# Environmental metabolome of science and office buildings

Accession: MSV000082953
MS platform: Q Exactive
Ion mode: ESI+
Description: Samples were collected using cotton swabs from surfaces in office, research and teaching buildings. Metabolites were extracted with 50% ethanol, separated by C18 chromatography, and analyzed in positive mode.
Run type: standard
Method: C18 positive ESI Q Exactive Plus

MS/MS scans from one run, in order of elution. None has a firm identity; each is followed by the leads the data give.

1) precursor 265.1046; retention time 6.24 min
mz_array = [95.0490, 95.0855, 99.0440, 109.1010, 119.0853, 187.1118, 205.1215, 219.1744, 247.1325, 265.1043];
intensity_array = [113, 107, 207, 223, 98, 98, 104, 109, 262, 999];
annotation = ["C6H7O+ (C6H11NaO4 lost)", "C7H11+ (C5H7NaO5 lost)", "C5H7O2+ (C7H11NaO3 lost)", "C8H13+ (C4H5NaO5 lost)", "C9H11+ (C3H7NaO5 lost)", "", "", "", "", "precursor"]
Interpretation: Likely formula C12H18O5 ([M+Na]+, ion C12H18NaO5+). This scan alone may not settle the call.

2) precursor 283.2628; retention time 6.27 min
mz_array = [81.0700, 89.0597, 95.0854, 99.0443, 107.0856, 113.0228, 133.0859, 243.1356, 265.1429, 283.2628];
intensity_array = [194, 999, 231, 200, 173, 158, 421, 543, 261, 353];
annotation = ["C6H9+", "", "C7H11+ (C11H24O2 lost)", "C5H7O2+ (C13H28 lost)", "C8H11+ (C10H24O2 lost)", "", "", "", "", "precursor"]
Interpretation: Likely formula C18H34O2 ([M+H]+, ion C18H35O2+).

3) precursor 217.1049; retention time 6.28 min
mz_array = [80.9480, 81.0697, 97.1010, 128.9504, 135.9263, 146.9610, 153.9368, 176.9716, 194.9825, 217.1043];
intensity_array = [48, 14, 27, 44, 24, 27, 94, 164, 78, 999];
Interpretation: Tentative composition C8H18NaO5+. The call may need more than this one scan.

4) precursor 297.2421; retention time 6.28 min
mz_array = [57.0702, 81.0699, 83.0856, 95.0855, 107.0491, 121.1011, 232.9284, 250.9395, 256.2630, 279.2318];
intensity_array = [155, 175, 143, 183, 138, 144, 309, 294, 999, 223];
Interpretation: Composition C18H33O3+; not identified further.

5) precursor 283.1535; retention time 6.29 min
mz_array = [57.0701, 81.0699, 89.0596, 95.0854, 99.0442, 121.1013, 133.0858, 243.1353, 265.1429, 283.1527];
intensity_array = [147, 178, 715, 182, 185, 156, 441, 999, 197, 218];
annotation = ["C4H9+", "C6H9+", "C4H9O2+ (C11H14O3 lost)", "C7H11+ (C8H12O5 lost)", "C5H7O2+ (C10H16O3 lost)", "C9H13+ (C6H10O5 lost)", "C6H13O3+ (C9H10O2 lost)", "", "C15H21O4+ (H2O lost)", "precursor"]
Interpretation: Likely formula C15H22O5 ([M+H]+, ion C15H23O5+).

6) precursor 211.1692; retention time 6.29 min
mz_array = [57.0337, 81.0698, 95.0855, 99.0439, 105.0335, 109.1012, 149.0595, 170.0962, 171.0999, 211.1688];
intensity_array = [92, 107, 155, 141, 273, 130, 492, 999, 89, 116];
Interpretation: Likely formula C13H22O2 ([M+H]+, ion C13H23O2+). Some main peaks are unassigned, so the spectrum may be mixed.

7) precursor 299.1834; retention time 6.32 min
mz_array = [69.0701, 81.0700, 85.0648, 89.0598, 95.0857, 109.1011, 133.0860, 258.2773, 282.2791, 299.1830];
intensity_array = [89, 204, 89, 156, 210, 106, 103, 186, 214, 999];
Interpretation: Fragments with one fitting formula: 133.0860 C6H13O3+, 109.1011 C8H13+, 95.0857 C7H11+, 89.0598 C4H9O2+, 85.0648 C5H9O+, 81.0700 C6H9+, 69.0701 C5H9+. Commonly read as 133.0860 (polyethylene glycol unit), 89.0598 (polyethylene glycol unit), though other structures fit. No confident formula. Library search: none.

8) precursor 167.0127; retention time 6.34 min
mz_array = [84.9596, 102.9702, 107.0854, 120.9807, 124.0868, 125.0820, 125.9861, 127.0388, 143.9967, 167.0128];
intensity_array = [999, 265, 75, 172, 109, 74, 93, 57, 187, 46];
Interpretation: Reads as inorganic or metal-containing ion.
